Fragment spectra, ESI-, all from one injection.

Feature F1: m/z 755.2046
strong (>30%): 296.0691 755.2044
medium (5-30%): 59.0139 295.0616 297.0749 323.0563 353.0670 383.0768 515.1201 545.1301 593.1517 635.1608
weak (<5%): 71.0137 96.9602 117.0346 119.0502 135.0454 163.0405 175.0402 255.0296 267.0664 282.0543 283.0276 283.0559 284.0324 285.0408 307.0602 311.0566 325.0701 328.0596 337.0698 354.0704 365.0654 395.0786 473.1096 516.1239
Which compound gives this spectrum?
[M-H]- of C33H40O20; a weak lead is O=c1cc(-c2ccc(O)cc2)oc2c(C3OC(CO)C(O)C(O)C3O)c(O)c(C3OC(COC4OC(CO)C(O)C(O)C4O)C(O)C(O)C3O)c(O)c12 or something close to it. Class: Flavonoids. Collision energy 27.5.
Annotated peaks: 755.2044 C33H39O20- (precursor) | 635.1608 C29H31O16- loss of C4H8O4 | 593.1517 C27H29O15- loss of C6H10O5 | 545.1301 C26H25O13- | 515.1201 C25H23O12- | 473.1096 C23H21O11- | 395.0786 C21H15O8- | 383.0768 C20H15O8- | 353.0670 C19H13O7- | 323.0563 C18H11O6- | 311.0566 C17H11O6- | 296.0691 C17H12O5-• | 295.0616 C17H11O5- | 285.0408 C15H9O6- | 282.0543 C16H10O5-• | 267.0664 C16H11O4- | 175.0402 C10H7O3- | 163.0405 C9H7O3- | 135.0454 C8H7O2- | 119.0502 C8H7O- | 117.0346 C8H5O- | 71.0137 C3H3O2- | 59.0139 C2H3O2-

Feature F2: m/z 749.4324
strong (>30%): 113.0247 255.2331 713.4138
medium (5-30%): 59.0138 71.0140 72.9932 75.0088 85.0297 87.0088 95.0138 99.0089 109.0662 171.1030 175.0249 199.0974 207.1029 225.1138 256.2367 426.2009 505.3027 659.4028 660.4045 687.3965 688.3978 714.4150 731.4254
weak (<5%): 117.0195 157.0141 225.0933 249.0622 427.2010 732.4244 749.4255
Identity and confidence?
Candidate ion formulas, none certain: C37H65O15-, score 0.89. Under C37H65O15-: assigned ions: 731.4254 C37H63O14-, 713.4138 C37H61O13-, 687.3965 C35H59O13-, 659.4028 C34H59O12-, 505.3027 C25H45O10-, 255.2331 C16H31O2-, 249.0622 C9H13O8-, 225.1138 C12H17O4-, 207.1029 C12H15O3-, 199.0974 C10H15O4-, 175.0249 C6H7O6-, 171.1030 C9H15O3-, 157.0141 C6H5O5-, 113.0247 C5H5O3-, 109.0662 C7H9O-, 99.0089 C4H3O3-, 95.0138 C5H3O2-, 87.0088 C3H3O3-, 85.0297 C4H5O2-, 75.0088 C2H3O3-, 72.9932 C2HO3-, 71.0140 C3H3O2-, 59.0138 C2H3O2-. Collision energy 27.5.

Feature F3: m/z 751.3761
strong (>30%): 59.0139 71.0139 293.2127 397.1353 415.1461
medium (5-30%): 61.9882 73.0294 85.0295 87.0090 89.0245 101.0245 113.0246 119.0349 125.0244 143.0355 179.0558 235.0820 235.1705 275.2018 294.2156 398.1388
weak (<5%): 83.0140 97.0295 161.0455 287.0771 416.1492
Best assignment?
Candidate ion formulas, none certain: C35H59O17-, score 0.88; C48H51N2O6-, score 0.08. Under C35H59O17-: peaks explained: 415.1461 C15H27O13-, 397.1353 C15H25O12-, 293.2127 C18H29O3-, 275.2018 C18H27O2-, 235.1705 C15H23O2-, 235.0820 C9H15O7-, 179.0558 C6H11O6-, 161.0455 C6H9O5-, 143.0355 C6H7O4-, 125.0244 C6H5O3-, 119.0349 C4H7O4-, 113.0246 C5H5O3-, 101.0245 C4H5O3-, 97.0295 C5H5O2-, 89.0245 C3H5O3-, 87.0090 C3H3O3-, 85.0295 C4H5O2-, 73.0294 C3H5O2-, 71.0139 C3H3O2-, 59.0139 C2H3O2-. Collision energy 27.5.

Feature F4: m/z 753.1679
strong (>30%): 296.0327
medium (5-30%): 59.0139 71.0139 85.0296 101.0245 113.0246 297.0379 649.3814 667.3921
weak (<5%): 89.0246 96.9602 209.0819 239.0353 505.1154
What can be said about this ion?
Ion formula probably C36H33O18-. Collision energy 27.5.
Annotated peaks: 505.1154 C27H21O10- | 209.0819 C11H13O4- | 113.0246 C5H5O3- | 101.0245 C4H5O3- | 85.0296 C4H5O2- | 71.0139 C3H3O2- | 59.0139 C2H3O2-

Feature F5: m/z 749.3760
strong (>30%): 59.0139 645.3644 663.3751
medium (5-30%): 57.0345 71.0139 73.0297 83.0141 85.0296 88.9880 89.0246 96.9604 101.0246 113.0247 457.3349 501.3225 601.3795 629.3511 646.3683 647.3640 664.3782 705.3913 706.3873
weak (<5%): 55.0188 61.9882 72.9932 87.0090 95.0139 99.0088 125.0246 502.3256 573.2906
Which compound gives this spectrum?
Likely formula C39H58O14 ([M-H]-, ion C39H57O14-). Collision energy 27.5.
Annotated peaks: 663.3751 C36H55O11- loss of C3H2O3 | 645.3644 C36H53O10- loss of C3H4O4 | 501.3225 C30H45O6- | 113.0247 C5H5O3- | 101.0246 C4H5O3- | 99.0088 C4H3O3- | 95.0139 C5H3O2- | 89.0246 C3H5O3- | 88.9880 C2HO4- | 85.0296 C4H5O2- | 83.0141 C4H3O2- | 73.0297 C3H5O2- | 71.0139 C3H3O2- | 59.0139 C2H3O2- | 57.0345 C3H5O-

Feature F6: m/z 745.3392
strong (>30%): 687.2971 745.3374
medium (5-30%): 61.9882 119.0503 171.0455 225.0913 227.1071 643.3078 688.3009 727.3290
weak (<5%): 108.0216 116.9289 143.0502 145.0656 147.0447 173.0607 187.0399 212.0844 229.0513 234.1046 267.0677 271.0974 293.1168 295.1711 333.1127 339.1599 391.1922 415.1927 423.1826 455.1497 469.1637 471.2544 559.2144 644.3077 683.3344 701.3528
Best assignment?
Mass differences fit H2O to 727.3290. Fragments with one fitting formula: 143.0502 C10H7O-. Collision energy 27.5.

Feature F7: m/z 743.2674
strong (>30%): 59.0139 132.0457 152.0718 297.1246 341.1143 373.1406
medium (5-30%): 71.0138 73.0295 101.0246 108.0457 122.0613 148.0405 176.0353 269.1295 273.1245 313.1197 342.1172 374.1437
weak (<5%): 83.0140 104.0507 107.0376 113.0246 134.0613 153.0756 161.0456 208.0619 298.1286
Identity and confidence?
Fragments with one fitting formula: 152.0718 C8H10NO2-, 122.0613 C7H8NO-, 108.0457 C6H6NO-, 101.0246 C4H5O3-, 73.0295 C3H5O2-, 71.0138 C3H3O2-, 59.0139 C2H3O2-. Candidate ion formulas, none certain: C36H43N2O15-, score 0.29. Collision energy 27.5.

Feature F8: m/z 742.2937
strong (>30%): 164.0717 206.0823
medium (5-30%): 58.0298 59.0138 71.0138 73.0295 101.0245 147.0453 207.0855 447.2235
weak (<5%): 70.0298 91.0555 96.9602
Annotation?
Fragments with one fitting formula: 101.0245 C4H5O3-, 73.0295 C3H5O2-, 71.0138 C3H3O2-, 59.0138 C2H3O2-, 58.0298 C2H4NO-. Collision energy 27.5.

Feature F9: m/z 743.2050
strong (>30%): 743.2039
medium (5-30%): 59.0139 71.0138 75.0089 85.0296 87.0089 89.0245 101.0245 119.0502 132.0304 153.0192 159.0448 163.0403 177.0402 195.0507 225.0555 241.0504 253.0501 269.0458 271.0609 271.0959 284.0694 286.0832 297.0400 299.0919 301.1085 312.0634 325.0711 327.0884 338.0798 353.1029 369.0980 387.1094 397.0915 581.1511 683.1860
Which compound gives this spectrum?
Ion formula probably C32H39O20-. Collision energy 27.5.
Annotated peaks: 743.2039 C32H39O20- (precursor) | 581.1511 C26H29O15- loss of C6H10O5 | 387.1094 C20H19O8- | 369.0980 C20H17O7- | 353.1029 C20H17O6- | 338.0798 C19H14O6-• | 327.0884 C18H15O6- | 312.0634 C17H12O6-• | 301.1085 C17H17O5- | 297.0400 C16H9O6- | 284.0694 C16H12O5-• | 271.0609 C15H11O5- | 269.0458 C15H9O5- | 253.0501 C15H9O4- | 241.0504 C14H9O4- | 225.0555 C14H9O3- | 195.0507 C6H11O7- | 177.0402 C6H9O6- | 163.0403 C9H7O3- | 159.0448 C10H7O2- | 153.0192 C7H5O4- | 119.0502 C8H7O- | 101.0245 C4H5O3- | 89.0245 C3H5O3- | 87.0089 C3H3O3- | 85.0296 C4H5O2- | 75.0089 C2H3O3- | 71.0138 C3H3O2- | 59.0139 C2H3O2-

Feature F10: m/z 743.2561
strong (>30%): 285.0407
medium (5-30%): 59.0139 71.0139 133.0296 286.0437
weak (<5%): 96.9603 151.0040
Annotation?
Fragments with one fitting formula: 71.0139 C3H3O2-, 59.0139 C2H3O2-. Collision energy 27.5.

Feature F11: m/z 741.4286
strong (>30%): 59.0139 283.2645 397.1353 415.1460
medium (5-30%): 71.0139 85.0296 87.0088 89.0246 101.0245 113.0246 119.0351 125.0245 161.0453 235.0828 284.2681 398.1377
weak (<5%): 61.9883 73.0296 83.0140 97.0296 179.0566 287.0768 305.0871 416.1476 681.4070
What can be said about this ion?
Fragments with one fitting formula: 125.0245 C6H5O3-, 119.0351 C4H7O4-, 113.0246 C5H5O3-, 101.0245 C4H5O3-, 89.0246 C3H5O3-, 87.0088 C3H3O3-, 85.0296 C4H5O2-, 71.0139 C3H3O2-, 59.0139 C2H3O2-. Collision energy 27.5.

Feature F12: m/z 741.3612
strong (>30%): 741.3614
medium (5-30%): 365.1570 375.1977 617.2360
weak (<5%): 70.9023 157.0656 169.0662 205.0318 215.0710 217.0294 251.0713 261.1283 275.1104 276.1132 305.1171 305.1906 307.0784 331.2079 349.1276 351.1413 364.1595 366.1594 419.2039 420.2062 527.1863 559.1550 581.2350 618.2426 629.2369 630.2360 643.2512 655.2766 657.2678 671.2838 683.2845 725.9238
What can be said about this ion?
Candidate ion formulas, none certain: C39H53N2O12-, score 0.30. Collision energy 27.5.

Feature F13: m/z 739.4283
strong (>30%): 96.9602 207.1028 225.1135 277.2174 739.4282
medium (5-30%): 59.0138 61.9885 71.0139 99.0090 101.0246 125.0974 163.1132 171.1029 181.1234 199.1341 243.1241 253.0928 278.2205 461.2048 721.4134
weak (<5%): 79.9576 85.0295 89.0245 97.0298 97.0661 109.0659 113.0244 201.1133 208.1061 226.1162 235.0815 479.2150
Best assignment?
Fragments with one fitting formula: 171.1029 C9H15O3-, 163.1132 C11H15O-, 125.0974 C8H13O-, 101.0246 C4H5O3-, 99.0090 C4H3O3-, 89.0245 C3H5O3-, 71.0139 C3H3O2-, 59.0138 C2H3O2-. Collision energy 27.5.

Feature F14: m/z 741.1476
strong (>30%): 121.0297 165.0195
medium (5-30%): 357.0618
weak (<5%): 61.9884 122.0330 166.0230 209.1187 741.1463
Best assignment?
Tentatively O=C(O)c1ccc(C(=O)OCCOC(=O)c2ccc(C(=O)OCCOC(=O)c3ccc(C(=O)OCCOC(=O)c4ccc(C(=O)O)cc4)cc3)cc2)cc1 (C38H30O16, [M-H]-). Collision energy 27.5.
Annotated peaks: 741.1463 C38H29O16- (precursor) | 357.0618 C18H13O8- | 165.0195 C8H5O4- | 121.0297 C7H5O2-
Chance of each structure for C38H30O16 [M-H]-: 56% O=C(O)c1ccc(C(=O)OCCOC(=O)c2ccc(C(=O)OCCOC(=O)c3ccc(C(=O)OCCOC(=O)c4ccc(C(=O)O)cc4)cc3)cc2)cc1 | 3% O=C(O)c1cccc(C(=O)OCCOC(=O)c2cccc(C(=O)OCCOC(=O)c3cccc(C(=O)OCCOC(=O)c4cccc(C(=O)O)c4)c3)c2)c1 (in silico) | 41% none of these

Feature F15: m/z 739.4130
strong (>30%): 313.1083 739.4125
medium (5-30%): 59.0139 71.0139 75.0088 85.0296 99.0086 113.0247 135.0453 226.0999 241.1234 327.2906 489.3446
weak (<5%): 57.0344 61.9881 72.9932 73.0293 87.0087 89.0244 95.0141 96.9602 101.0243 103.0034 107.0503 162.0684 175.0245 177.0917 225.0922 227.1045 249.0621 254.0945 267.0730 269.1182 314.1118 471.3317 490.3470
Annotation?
Fragments with one fitting formula: 113.0247 C5H5O3-, 107.0503 C7H7O-, 101.0243 C4H5O3-, 99.0086 C4H3O3-, 95.0141 C5H3O2-, 89.0244 C3H5O3-, 87.0087 C3H3O3-, 85.0296 C4H5O2-, 75.0088 C2H3O3-, 73.0293 C3H5O2-, 72.9932 C2HO3-, 71.0139 C3H3O2-, 59.0139 C2H3O2-, 57.0344 C3H5O-. Collision energy 27.5.

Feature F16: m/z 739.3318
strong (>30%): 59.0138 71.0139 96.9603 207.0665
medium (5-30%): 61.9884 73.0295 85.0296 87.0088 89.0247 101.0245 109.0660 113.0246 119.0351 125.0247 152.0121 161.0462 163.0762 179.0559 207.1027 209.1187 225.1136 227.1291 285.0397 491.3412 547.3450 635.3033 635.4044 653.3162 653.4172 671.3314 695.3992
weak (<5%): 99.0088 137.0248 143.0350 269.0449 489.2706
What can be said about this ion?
Fragments with one fitting formula: 161.0462 C6H9O5-, 125.0247 C6H5O3-, 119.0351 C4H7O4-, 113.0246 C5H5O3-, 109.0660 C7H9O-, 101.0245 C4H5O3-, 89.0247 C3H5O3-, 87.0088 C3H3O3-, 85.0296 C4H5O2-, 73.0295 C3H5O2-, 71.0139 C3H3O2-, 59.0138 C2H3O2-. Collision energy 27.5.

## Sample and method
Study organism: Amorpha fruticosa
Instrument: Q Exactive
Project: Reference metabolome of Amorpha fruticosa, several tissues, redundant spectra removed
